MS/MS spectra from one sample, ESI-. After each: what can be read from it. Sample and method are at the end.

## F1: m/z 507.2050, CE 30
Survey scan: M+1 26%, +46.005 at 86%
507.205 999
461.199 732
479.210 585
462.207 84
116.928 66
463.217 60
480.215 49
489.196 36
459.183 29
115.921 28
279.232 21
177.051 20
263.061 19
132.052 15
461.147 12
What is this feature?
Mass differences fit CO to 479.210, CH2O2 to 461.199. Formula: undetermined. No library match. Retention time: 12.2 min.

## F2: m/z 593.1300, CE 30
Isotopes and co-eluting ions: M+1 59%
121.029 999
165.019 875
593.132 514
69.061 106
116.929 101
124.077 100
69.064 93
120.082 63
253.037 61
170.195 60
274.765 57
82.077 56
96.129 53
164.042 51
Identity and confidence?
Ion C30H25O13-, likely [M-H]- of C30H26O13; structure open. This scan alone may not settle the call. Confidence 0.87. Retention time: 12.2 min.
Chance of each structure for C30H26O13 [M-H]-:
- O=C(O)c1ccc(C(=O)OCCOC(=O)c2ccc(C(=O)OCCOC(=O)c3ccc(C(=O)OCCO)cc3)cc2)cc1, p=24%
- not listed, p=76%

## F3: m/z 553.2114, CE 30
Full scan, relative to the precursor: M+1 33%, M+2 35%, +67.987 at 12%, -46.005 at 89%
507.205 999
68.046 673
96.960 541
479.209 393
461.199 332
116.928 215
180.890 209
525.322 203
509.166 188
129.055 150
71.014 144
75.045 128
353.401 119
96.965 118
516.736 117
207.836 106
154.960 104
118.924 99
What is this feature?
Mass differences fit CH2O2 to 507.205, C2H2O3 to 479.209. Formula: undetermined. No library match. Retention time: 12.3 min.

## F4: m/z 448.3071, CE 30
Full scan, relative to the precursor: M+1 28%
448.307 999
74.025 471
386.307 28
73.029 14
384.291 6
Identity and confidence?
[M-H]- of C26H43NO5; probably Glycoursodeoxycholic acid, CC(CCC(=O)NCC(=O)O)C1CCC2C3C(O)CC4CC(O)CCC4(C)C3CCC12C or a near isomer. Class: Steroids and steroid derivatives. Confidence 0.84. Retention time: 12.3 min.
Chance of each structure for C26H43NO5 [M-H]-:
- glycodeoxycholic acid, CC(CCC(=O)NCC(=O)O)C1CCC2C3CCC4CC(O)CCC4(C)C3CC(O)C12C, p=11%
- CC(CCC(=O)O)C1CCC2C3C(O)CC4CC(NCC(=O)O)CCC4(C)C3CCC12C (in silico), p=8%
- Glycohyodeoxycholic acid, CC(CCC(=O)NCC(=O)O)C1CCC2C3CC(O)C4CC(O)CCC4(C)C3CCC12C, p=7%
- Glycoursodeoxycholic acid, CC(CCC(=O)NCC(=O)O)C1CCC2C3C(O)CC4CC(O)CCC4(C)C3CCC12C, p=5%
- not listed, p=69%

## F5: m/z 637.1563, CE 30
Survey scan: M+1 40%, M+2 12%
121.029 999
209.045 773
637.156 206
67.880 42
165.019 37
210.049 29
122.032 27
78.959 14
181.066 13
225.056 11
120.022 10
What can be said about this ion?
Tentatively O=C(OCCO)c1ccc(C(=O)OCCOC(=O)c2ccc(C(=O)OCCOC(=O)c3ccc(C(=O)OCCO)cc3)cc2)cc1 (C32H30O14, [M-H]-). Confidence 0.68. Retention time: 12.3 min.
Chance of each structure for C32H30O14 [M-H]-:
- O=C(OCCO)c1ccc(C(=O)OCCOC(=O)c2ccc(C(=O)OCCOC(=O)c3ccc(C(=O)OCCO)cc3)cc2)cc1, p=68%
- O=C(OCCO)c1cccc(C(=O)OCCOC(=O)c2ccc(C(=O)OCCOC(=O)c3cccc(C(=O)OCCO)c3)cc2)c1, p=5%
- not listed, p=27%

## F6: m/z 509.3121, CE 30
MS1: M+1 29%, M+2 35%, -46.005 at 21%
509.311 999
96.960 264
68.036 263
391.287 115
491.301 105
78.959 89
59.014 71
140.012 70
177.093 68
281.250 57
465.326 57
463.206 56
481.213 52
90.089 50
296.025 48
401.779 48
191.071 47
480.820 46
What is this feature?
Mass differences fit H2O to 491.301. Ion formula probably C28H45O8-. This scan alone may not settle the call. Retention time: 12.3 min.

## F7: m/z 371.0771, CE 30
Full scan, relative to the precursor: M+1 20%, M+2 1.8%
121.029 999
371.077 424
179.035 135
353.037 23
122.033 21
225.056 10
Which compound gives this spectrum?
Ion C19H15O8-, likely [M-H]- of C19H16O8; structure open. Confidence 0.85. Retention time: 12.3 min.

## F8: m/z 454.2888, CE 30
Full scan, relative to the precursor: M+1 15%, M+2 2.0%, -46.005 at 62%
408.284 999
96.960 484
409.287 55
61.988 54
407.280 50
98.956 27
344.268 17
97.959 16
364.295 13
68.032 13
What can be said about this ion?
Mass differences fit CH2O2 to 408.284. The ion is C25H41O7-. The selected precursor is its M+1 isotope peak. Retention time: 12.3 min.

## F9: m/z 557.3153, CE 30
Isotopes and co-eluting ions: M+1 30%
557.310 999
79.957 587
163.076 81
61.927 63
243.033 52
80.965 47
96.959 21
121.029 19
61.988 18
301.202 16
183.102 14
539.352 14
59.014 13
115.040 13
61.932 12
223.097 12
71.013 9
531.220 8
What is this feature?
Ranked ion formulas (unconfirmed): C29H49O8S- 0.69. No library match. Retention time: 12.3 min.

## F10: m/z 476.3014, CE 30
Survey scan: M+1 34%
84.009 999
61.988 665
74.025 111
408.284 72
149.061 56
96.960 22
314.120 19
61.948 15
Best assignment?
Ion formula probably C27H42NO6-. Another ion of the same compound would help confirm this. Confidence 0.68. Retention time: 12.3 min.

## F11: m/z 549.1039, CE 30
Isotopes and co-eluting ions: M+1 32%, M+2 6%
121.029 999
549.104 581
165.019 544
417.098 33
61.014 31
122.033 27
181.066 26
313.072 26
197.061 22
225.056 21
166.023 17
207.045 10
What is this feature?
[M-H]- of C28H22O12; a weak lead is O=C(O)c1ccc(C(=O)OCCOC(=O)c2ccc(C(=O)OCCOC(=O)c3ccc(C(=O)O)cc3)cc2)cc1 or something close to it. Confidence 0.50. Retention time: 12.3 min.
Chance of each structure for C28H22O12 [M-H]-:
- O=C(O)c1ccc(C(=O)OCCOC(=O)c2ccc(C(=O)OCCOC(=O)c3ccc(C(=O)O)cc3)cc2)cc1, p=38%
- not listed, p=62%

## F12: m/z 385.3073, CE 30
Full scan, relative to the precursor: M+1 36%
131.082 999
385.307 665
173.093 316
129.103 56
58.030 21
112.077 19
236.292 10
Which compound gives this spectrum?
[M-H]- of C21H42N2O4; probably 3-hydroxyhexadecanoyl ornithine, CCCCCCCCCCCCCC(O)CC(=O)NC(CCCN)C(=O)O or a near isomer. Confidence 0.83. Retention time: 12.3 min.
Chance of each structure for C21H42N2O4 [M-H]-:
- 3-hydroxyhexadecanoyl ornithine, CCCCCCCCCCCCCC(O)CC(=O)NC(CCCN)C(=O)O, p=50%
- not listed, p=50%

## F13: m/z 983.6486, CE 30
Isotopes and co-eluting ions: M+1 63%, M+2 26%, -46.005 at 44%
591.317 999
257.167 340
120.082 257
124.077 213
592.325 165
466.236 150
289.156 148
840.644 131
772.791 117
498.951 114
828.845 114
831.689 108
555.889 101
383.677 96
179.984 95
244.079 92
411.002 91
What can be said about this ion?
Formula: undetermined. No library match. Retention time: 12.3 min.

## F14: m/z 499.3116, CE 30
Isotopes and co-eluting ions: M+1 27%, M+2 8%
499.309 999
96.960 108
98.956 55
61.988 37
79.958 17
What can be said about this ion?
The ion is C27H47O6S-. This scan alone may not settle the call. Confidence 0.96. Retention time: 12.4 min.

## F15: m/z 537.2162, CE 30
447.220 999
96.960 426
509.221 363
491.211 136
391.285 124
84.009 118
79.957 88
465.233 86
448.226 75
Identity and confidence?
Mass differences fit CO to 509.221. Formula: undetermined. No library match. The spectrum may be mixed. Retention time: 12.4 min.

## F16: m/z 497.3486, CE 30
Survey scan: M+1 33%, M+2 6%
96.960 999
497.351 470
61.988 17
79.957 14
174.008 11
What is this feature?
Ion formula probably C28H49O7-. This scan alone may not settle the call. Retention time: 12.4 min.

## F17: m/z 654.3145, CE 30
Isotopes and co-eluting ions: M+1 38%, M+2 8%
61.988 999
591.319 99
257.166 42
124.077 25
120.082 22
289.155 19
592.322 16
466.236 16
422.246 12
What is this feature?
Formula: undetermined. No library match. Retention time: 12.4 min.

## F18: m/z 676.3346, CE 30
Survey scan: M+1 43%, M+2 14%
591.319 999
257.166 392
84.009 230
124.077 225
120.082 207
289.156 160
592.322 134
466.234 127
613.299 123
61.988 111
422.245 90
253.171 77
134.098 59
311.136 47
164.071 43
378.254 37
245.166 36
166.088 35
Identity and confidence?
Formula: undetermined. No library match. Retention time: 12.4 min.

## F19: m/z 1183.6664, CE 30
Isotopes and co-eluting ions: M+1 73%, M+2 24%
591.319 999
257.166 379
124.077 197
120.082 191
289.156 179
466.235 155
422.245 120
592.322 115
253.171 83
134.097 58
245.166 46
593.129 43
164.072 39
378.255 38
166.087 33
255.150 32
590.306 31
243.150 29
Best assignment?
Formula: undetermined. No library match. Retention time: 12.4 min.

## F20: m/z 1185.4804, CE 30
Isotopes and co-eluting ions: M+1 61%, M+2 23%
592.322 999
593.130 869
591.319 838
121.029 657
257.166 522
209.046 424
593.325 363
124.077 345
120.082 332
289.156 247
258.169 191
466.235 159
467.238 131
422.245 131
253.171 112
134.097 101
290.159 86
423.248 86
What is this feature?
Formula: undetermined. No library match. Retention time: 12.4 min.

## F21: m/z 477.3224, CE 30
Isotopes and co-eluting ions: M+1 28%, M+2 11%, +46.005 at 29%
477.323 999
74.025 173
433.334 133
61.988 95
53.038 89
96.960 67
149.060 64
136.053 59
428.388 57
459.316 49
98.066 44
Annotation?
Ion formula probably C28H45O6-. Retention time: 12.4 min.

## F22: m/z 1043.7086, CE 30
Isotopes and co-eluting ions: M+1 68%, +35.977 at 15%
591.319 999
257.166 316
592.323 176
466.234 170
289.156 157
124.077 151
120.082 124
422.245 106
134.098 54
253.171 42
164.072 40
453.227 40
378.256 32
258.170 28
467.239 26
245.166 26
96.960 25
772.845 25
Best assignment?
Formula: undetermined. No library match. Retention time: 12.4 min.

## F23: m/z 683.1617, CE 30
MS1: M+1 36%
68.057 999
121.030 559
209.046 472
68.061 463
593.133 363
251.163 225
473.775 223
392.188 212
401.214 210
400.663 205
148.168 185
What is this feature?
Ion formula probably C33H31O16-. Some main peaks are unassigned, so the spectrum may be mixed. Retention time: 12.4 min.

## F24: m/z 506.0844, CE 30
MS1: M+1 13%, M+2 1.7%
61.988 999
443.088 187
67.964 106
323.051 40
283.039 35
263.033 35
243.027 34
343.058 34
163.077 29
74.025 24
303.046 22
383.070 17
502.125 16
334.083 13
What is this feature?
Ranked ion formulas (unconfirmed): C14H25N3O13PS- 0.22. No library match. Retention time: 12.4 min.

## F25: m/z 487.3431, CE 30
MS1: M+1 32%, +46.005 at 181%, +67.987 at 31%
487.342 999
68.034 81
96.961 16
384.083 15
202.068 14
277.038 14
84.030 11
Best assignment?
Ion formula probably C30H47O5-. Retention time: 12.4 min.

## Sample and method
Instrument: Thermo Scientific Q Exactive Plus
